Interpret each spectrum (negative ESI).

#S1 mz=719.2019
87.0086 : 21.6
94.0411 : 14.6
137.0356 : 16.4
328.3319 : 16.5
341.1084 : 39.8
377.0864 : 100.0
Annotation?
Small ions: 94.0411 C4H4N3-, 87.0086 C3H3O3-. CE 27.5.

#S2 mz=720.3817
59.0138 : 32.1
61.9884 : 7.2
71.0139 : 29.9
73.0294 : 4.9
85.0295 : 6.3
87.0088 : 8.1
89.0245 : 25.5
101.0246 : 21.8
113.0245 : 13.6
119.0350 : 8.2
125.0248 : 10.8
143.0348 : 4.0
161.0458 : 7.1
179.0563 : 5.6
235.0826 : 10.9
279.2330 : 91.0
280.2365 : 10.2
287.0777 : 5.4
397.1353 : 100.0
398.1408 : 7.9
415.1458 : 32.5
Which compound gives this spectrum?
Small ions: 161.0458 C6H9O5-, 125.0248 C6H5O3-, 113.0245 C5H5O3-, 101.0246 C4H5O3-, 89.0245 C3H5O3-, 87.0088 C3H3O3-, 85.0295 C4H5O2-, 71.0139 C3H3O2-, 59.0138 C2H3O2-. Possible markers: 89.0245 (lactate). CE 27.5.

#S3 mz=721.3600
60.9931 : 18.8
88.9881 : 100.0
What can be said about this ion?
Candidate ion formulas, none certain: C41H53O11- (91% of fragment height). The first would be C41H54O11 as [M-H]-. Assuming C41H53O11-: fragments: 88.9881 C2HO4-, 60.9931 CHO3-. CE 27.5.

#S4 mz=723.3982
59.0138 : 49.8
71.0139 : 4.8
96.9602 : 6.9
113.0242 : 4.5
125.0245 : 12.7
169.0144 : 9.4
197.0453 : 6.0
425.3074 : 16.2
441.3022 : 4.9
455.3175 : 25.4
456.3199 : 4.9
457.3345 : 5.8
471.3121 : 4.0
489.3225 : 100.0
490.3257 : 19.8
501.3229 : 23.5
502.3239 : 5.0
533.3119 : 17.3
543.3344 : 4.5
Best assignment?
Best ion formula, uncertain: C38H59O13-. CE 27.5.
Peak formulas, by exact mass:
  543.3344 C32H47O7-
  533.3119 C30H45O8-
  501.3229 C30H45O6-
  489.3225 C29H45O6-
  471.3121 C29H43O5-
  457.3345 C29H45O4-
  455.3175 C29H43O4-
  441.3022 C28H41O4-
  425.3074 C28H41O3-
  197.0453 C9H9O5-
  169.0144 C7H5O5-
  125.0245 C6H5O3-
  113.0242 C5H5O3-
  71.0139 C3H3O2-
  59.0138 C2H3O2-

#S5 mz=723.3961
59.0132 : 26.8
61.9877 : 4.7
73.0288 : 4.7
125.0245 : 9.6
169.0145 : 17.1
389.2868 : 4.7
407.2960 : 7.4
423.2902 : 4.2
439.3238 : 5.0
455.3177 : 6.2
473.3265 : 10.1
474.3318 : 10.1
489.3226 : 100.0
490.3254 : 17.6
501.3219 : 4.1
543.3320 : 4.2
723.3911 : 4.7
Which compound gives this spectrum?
Best ion formula, uncertain: C38H59O13-. CE 27.5.
Peak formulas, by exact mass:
  723.3911 C38H59O13- precursor
  543.3320 C32H47O7-
  501.3219 C30H45O6-
  489.3226 C29H45O6-
  473.3265 C29H45O5-
  455.3177 C29H43O4-
  439.3238 C29H43O3-
  423.2902 C28H39O3-
  407.2960 C28H39O2-
  389.2868 C28H37O-
  169.0145 C7H5O5-
  125.0245 C6H5O3-
  73.0288 C3H5O2-
  59.0132 C2H3O2-

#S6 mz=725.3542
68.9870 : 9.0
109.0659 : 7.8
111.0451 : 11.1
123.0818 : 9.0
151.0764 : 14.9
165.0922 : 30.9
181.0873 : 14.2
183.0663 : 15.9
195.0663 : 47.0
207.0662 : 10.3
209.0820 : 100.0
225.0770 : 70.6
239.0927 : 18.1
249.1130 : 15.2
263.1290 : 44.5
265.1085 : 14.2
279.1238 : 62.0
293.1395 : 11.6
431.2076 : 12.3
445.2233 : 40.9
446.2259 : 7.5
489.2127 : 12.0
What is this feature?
Best ion formula, uncertain: C40H53O12-. CE 27.5.
Peak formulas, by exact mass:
  489.2127 C26H33O9-
  445.2233 C25H33O7-
  431.2076 C24H31O7-
  293.1395 C16H21O5-
  279.1238 C15H19O5-
  265.1085 C14H17O5-
  263.1290 C15H19O4-
  249.1130 C14H17O4-
  239.0927 C12H15O5-
  225.0770 C11H13O5-
  209.0820 C11H13O4-
  207.0662 C11H11O4-
  195.0663 C10H11O4-
  183.0663 C9H11O4-
  181.0873 C10H13O3-
  165.0922 C10H13O2-
  151.0764 C9H11O2-
  123.0818 C8H11O-
  111.0451 C6H7O2-
  109.0659 C7H9O-

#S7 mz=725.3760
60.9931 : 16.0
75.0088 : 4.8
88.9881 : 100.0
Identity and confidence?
Candidate ion formulas, none certain: C37H57O14- (90% of fragment height). The first would be C37H58O14 as [M-H]-. Assuming C37H57O14-: assigned ions: 88.9881 C2HO4-, 75.0088 C2H3O3-, 60.9931 CHO3-. CE 27.5.

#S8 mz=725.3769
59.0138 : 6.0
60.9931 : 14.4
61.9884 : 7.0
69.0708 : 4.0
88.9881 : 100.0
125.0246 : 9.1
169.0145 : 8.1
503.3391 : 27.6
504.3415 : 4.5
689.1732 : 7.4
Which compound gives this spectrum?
Candidate ion formulas, none certain: C38H53N4O10- (85% of fragment height). Small ions: 125.0246 C6H5O3-, 59.0138 C2H3O2-. CE 27.5.

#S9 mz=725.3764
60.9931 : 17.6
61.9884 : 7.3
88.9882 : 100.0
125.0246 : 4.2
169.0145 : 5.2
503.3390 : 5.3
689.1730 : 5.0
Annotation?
Candidate ion formulas, none certain: C38H53N4O10- (82% of fragment height). CE 27.5.

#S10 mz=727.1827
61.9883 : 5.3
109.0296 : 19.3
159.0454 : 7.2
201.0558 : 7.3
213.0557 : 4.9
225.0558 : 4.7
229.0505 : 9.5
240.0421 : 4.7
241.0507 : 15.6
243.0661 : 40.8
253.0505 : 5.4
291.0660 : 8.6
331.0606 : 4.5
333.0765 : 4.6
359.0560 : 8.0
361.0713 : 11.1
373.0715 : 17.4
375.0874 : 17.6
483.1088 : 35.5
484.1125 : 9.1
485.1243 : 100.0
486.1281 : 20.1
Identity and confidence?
Best ion formula, uncertain: C42H31O12-. Class: 2-arylbenzofuran flavonoids. CE 27.5.
Peak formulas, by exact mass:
  485.1243 C28H21O8-
  483.1088 C28H19O8-
  375.0874 C22H15O6-
  373.0715 C22H13O6-
  361.0713 C21H13O6-
  359.0560 C21H11O6-
  333.0765 C20H13O5-
  331.0606 C20H11O5-
  291.0660 C18H11O4-
  253.0505 C15H9O4-
  243.0661 C14H11O4-
  241.0507 C14H9O4-
  229.0505 C13H9O4-
  225.0558 C14H9O3-
  213.0557 C13H9O3-
  201.0558 C12H9O3-
  159.0454 C10H7O2-
  109.0296 C6H5O2-

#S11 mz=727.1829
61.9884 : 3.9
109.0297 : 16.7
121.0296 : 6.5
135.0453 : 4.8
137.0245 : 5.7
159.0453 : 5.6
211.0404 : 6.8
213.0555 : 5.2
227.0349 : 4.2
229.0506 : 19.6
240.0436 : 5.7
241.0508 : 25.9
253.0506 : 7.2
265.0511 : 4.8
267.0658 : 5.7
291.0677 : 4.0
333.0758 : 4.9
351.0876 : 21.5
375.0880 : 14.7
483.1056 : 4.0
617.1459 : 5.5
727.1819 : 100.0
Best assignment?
Best ion formula, uncertain: C42H31O12-. Class: 2-arylbenzofuran flavonoids. CE 27.5.
Peak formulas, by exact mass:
  727.1819 C42H31O12- precursor
  617.1459 C36H25O10-
  375.0880 C22H15O6-
  351.0876 C20H15O6-
  291.0677 C18H11O4-
  267.0658 C16H11O4-
  265.0511 C16H9O4-
  253.0506 C15H9O4-
  241.0508 C14H9O4-
  240.0436 C14H8O4-•
  229.0506 C13H9O4-
  227.0349 C13H7O4-
  213.0555 C13H9O3-
  211.0404 C13H7O3-
  159.0453 C10H7O2-
  137.0245 C7H5O3-
  135.0453 C8H7O2-
  121.0296 C7H5O2-
  109.0297 C6H5O2-

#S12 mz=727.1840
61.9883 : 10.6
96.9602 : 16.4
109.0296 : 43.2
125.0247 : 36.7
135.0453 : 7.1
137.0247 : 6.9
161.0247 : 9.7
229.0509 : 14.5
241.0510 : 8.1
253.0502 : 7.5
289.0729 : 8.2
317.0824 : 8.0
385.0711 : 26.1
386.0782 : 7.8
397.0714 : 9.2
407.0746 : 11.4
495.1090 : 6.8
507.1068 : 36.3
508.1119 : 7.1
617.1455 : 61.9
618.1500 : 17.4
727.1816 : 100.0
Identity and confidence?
Small ions: 125.0247 C6H5O3-, 109.0296 C6H5O2-. CE 27.5.

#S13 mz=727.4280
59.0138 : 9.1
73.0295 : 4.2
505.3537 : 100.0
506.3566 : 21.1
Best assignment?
Likely formula C36H60O11 ([M+CH3COO]-, ion C38H63O13-). CE 27.5.
Peak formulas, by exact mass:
  505.3537 C30H49O6-
  73.0295 C3H5O2-
  59.0138 C2H3O2-

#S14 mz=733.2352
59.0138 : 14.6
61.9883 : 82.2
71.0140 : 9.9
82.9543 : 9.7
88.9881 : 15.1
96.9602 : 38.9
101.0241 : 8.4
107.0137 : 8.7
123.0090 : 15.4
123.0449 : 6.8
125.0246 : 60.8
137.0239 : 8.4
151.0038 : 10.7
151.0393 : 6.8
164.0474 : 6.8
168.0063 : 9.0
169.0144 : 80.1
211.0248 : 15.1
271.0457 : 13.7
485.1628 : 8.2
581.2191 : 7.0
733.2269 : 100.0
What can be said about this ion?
Small ions: 125.0246 C6H5O3-, 123.0449 C7H7O2-, 101.0241 C4H5O3-, 71.0140 C3H3O2-, 59.0138 C2H3O2-. CE 27.5.

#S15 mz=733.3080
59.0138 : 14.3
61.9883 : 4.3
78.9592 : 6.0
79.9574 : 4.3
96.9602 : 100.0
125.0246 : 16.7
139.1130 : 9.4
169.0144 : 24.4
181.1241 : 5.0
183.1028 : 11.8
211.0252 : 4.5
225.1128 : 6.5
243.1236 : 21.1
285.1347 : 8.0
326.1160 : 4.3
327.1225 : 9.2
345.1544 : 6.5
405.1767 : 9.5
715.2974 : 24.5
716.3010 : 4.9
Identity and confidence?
Losses from the precursor: H2O to 715.2974. Small ions: 139.1130 C9H15O-, 125.0246 C6H5O3-, 59.0138 C2H3O2-. CE 27.5.

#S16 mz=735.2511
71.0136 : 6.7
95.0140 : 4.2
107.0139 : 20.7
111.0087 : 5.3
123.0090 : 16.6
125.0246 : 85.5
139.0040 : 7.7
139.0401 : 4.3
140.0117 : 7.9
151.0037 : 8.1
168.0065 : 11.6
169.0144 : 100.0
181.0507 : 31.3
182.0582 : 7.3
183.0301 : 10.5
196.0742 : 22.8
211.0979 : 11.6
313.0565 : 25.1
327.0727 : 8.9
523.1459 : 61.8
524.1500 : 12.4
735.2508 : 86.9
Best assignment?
Best ion formula, uncertain: C35H43O17-. CE 27.5.
Peak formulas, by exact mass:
  735.2508 C35H43O17- precursor
  523.1459 C24H27O13-
  327.0727 C14H15O9-
  313.0565 C13H13O9-
  211.0979 C11H15O4-
  196.0742 C10H12O4-•
  183.0301 C8H7O5-
  181.0507 C9H9O4-
  169.0144 C7H5O5-
  168.0065 C7H4O5-•
  139.0401 C7H7O3-
  125.0246 C6H5O3-
  111.0087 C5H3O3-
  95.0140 C5H3O2-
  71.0136 C3H3O2-

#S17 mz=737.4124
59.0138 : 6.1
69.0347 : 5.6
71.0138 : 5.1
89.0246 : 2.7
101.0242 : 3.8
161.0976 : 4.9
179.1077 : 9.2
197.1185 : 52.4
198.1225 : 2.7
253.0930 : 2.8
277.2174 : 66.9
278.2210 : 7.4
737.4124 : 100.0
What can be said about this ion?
Likely formula C39H62O13 ([M-H]-, ion C39H61O13-). CE 27.5.
Peak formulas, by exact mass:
  737.4124 C39H61O13- precursor
  277.2174 C18H29O2-
  253.0930 C9H17O8-
  197.1185 C11H17O3-
  179.1077 C11H15O2-
  161.0976 C11H13O-
  101.0242 C4H5O3-
  89.0246 C3H5O3-
  71.0138 C3H3O2-
  69.0347 C4H5O-
  59.0138 C2H3O2-

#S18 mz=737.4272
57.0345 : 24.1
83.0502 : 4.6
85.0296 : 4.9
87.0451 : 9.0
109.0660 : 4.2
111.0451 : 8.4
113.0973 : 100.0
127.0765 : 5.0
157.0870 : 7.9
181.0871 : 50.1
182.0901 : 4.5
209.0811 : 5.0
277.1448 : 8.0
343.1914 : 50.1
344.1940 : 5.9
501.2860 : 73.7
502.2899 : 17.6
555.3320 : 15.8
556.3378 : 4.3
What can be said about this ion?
Small ions: 157.0870 C8H13O3-, 113.0973 C7H13O-, 111.0451 C6H7O2-, 87.0451 C4H7O2-, 57.0345 C3H5O-. CE 27.5.

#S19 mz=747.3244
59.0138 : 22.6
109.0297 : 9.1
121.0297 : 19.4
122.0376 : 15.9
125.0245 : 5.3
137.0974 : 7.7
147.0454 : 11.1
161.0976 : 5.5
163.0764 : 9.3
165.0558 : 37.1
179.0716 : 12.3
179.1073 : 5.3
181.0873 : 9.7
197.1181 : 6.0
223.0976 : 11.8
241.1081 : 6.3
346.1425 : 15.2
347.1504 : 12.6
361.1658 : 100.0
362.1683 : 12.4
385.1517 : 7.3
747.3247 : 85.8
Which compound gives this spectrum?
Candidate ion formulas, none certain: C38H51O15- (100% of fragment height). The first would be C38H52O15 as [M-H]-. Assuming C38H51O15-: assigned ions: 385.1517 C18H25O9-, 361.1658 C20H25O6-, 347.1504 C19H23O6-, 241.1081 C12H17O5-, 223.0976 C12H15O4-, 197.1181 C11H17O3-, 181.0873 C10H13O3-, 179.1073 C11H15O2-, 179.0716 C10H11O3-, 165.0558 C9H9O3-, 163.0764 C10H11O2-, 161.0976 C11H13O-, 147.0454 C9H7O2-, 137.0974 C9H13O-, 125.0245 C6H5O3-, 121.0297 C7H5O2-, 109.0297 C6H5O2-, 59.0138 C2H3O2-. CE 27.5.

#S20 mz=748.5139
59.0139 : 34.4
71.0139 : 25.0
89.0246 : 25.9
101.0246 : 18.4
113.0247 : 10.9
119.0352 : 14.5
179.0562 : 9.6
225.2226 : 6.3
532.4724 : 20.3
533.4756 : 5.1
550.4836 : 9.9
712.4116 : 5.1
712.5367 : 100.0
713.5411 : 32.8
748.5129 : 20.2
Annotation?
A weak lead: HexCer 34:2;O3, C40H75NO9, [M+Cl]-. CE 27.5.
Peak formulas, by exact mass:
  748.5129 C40H75ClNO9- precursor
  712.5367 C40H74NO9- (loss of HCl)
  550.4836 C34H64NO4-
  532.4724 C34H62NO3-
  225.2226 C15H29O-
  179.0562 C6H11O6-
  119.0352 C4H7O4-
  113.0247 C5H5O3-
  101.0246 C4H5O3-
  89.0246 C3H5O3-
  71.0139 C3H3O2-
  59.0139 C2H3O2-

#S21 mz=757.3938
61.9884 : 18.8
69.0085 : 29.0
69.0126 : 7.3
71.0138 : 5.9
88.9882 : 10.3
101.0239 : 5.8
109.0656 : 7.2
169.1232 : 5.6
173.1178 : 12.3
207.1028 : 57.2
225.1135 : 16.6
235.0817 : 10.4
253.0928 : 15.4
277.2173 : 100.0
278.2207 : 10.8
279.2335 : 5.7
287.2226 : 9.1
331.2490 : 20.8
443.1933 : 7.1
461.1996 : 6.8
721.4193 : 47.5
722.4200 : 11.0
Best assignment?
Losses from the precursor: HCl to 721.4193. Small ions: 109.0656 C7H9O-, 71.0138 C3H3O2-. CE 27.5.

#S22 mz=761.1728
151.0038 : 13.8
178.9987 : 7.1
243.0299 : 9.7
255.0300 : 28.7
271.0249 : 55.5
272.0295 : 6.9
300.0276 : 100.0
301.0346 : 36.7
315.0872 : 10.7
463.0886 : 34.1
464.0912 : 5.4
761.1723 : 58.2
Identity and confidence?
Likely formula C38H34O17 ([M-H]-, ion C38H33O17-). CE 27.5.
Peak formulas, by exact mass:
  761.1723 C38H33O17- precursor
  463.0886 C21H19O12-
  315.0872 C17H15O6-
  300.0276 C15H8O7-•
  243.0299 C13H7O5-

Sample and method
Source given for the study: Callistemon rigidus
Acquired on: Q Exactive
Title: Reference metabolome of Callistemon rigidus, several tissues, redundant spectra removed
